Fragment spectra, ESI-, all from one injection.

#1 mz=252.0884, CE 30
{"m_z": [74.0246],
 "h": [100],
 "label": ["C2H4NO2- loss of C10H10O3"]}
What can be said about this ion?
Best ion formula, uncertain: C12H14NO5-. Likely class: Carboxylic acids and derivatives. Confidence 0.69.

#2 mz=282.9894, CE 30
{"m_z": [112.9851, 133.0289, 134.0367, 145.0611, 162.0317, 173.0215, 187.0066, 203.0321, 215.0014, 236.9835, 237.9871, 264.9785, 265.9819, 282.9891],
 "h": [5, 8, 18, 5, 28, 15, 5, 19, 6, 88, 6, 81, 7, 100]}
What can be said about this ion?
Precursor loses H2O to 264.9785, CH2O2 to 236.9835, SO3 to 203.0321. Formula: undetermined. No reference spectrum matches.

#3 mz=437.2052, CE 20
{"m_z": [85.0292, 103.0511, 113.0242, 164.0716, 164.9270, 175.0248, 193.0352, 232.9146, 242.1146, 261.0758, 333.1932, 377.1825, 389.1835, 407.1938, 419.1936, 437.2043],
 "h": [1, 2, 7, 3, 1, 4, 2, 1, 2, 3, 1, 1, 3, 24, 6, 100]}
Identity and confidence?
Precursor loses H2O to 419.1936, CH2O to 407.1938. Candidate ion formulas, none certain: C20H29N4O7- 0.51. The first would be C20H30N4O7 as [M-H]-. If C20H29N4O7-: assigned ions: 419.1936 C20H27N4O6-, 407.1938 C19H27N4O6-, 389.1835 C19H25N4O5-, 377.1825 C18H25N4O5-, 261.0758 C14H13O5-, 242.1146 C10H16N3O4-, 164.0716 C9H10NO2-, 113.0242 C5H5O3-, 103.0511 C3H7N2O2-, 85.0292 C4H5O2-. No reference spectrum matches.

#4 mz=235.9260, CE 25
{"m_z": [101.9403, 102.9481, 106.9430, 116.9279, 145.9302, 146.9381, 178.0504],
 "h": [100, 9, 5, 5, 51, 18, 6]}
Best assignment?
Reads as inorganic or metal-containing ion. Confidence 0.80.

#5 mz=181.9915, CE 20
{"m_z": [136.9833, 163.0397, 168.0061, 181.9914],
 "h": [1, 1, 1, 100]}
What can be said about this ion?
Ion formula C7H4NO3S-; adduct and structure open. This scan alone may not settle the call.

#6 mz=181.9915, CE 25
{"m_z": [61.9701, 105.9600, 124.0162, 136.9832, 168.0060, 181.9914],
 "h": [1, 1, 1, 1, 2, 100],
 "label": ["", "CNO3S- loss of C6H4", "C6H4O3-•", "", "", "C7H4NO3S- (precursor)"]}
Best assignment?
Ion formula C7H4NO3S-; adduct and structure open. Likely class: Benzothiazoles. Confidence 0.91.

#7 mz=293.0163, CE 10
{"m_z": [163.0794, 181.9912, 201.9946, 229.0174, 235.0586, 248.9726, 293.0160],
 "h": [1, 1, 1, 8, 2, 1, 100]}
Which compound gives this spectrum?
Candidate ion formulas, none certain: C13H10ClN2O2S- 0.34; C15H11Cl2O2- 0.11. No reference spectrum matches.

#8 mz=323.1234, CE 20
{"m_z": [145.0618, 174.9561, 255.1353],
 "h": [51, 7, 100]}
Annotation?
Candidate ion formulas, none certain: C15H19N2O6- 0.10. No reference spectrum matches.

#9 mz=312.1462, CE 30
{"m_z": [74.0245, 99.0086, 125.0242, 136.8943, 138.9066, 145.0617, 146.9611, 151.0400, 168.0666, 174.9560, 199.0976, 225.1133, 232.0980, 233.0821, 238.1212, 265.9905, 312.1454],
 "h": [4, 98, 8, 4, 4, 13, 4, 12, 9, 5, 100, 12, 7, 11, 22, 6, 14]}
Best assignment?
Candidate ion formulas, none certain: C15H22NO6- 0.87. The first would be C15H23NO6 as [M-H]-. If C15H22NO6-: fragments: 233.0821 C13H13O4-, 232.0980 C13H14NO3-, 225.1133 C12H17O4-, 199.0976 C10H15O4-, 168.0666 C8H10NO3-, 151.0400 C8H7O3-, 125.0242 C6H5O3-, 99.0086 C4H3O3-, 74.0245 C2H4NO2-. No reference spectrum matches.

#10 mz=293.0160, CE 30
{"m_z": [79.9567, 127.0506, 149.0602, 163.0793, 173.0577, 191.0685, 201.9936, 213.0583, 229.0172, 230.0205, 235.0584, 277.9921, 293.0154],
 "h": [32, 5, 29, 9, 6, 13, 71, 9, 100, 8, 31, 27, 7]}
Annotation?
Candidate ion formulas, none certain: C10H13O6S2- 0.27. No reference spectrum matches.

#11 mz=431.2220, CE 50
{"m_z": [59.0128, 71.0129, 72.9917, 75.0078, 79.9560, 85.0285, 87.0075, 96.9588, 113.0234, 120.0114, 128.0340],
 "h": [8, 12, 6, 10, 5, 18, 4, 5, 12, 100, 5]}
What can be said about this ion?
Small ions: 75.0078 C2H3O3-, 71.0129 C3H3O2-, 59.0128 C2H3O2-. Formula: undetermined. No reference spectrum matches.

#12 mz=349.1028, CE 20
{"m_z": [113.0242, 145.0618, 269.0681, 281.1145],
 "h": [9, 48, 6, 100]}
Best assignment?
Small ions: 113.0242 C5H5O3-. Candidate ion formulas, none certain: C16H17N2O7- 0.16. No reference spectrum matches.

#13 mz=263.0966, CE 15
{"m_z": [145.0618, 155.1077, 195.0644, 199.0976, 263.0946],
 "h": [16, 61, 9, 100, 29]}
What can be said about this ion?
Candidate ion formulas, none certain: C11H19O5S- 0.24. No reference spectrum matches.

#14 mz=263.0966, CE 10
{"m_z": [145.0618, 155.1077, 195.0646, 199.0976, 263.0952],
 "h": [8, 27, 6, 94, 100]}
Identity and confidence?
Candidate ion formulas, none certain: C11H19O5S- 0.17. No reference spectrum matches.

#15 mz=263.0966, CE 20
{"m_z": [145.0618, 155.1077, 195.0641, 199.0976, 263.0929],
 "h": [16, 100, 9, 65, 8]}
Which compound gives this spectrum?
Candidate ion formulas, none certain: C11H19O5S- 0.29. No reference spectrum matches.

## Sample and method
Source given for the study: Homo sapiens
Data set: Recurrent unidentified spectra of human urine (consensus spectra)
